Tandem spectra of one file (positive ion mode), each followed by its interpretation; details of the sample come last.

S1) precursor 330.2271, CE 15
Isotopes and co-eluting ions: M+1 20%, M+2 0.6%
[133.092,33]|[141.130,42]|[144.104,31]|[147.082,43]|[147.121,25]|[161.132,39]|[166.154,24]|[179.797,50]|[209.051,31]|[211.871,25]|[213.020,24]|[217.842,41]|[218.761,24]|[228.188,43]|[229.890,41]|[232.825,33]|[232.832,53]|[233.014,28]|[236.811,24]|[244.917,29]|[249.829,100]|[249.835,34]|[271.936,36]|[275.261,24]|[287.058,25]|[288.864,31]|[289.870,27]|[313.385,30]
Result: Best ion formula, uncertain: C17H32NO5+. A better scan would help confirm this. Some main peaks are unassigned, so the spectrum may be mixed. Retention 5.2 min.

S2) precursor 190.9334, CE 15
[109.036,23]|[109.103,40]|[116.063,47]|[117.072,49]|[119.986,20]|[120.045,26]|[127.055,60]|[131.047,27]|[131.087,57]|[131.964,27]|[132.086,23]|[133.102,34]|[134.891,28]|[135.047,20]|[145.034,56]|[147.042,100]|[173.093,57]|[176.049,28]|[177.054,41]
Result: Not annotated. The spectrum may be mixed. Retention 5.2 min.

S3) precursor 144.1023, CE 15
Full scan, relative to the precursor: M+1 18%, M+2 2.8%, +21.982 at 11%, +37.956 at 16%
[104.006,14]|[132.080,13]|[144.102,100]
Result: Best ion formula, uncertain: C7H14NO2+. A better scan would help confirm this. Retention 5.2 min.

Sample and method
MS platform: Waters SYNAPT G2-S
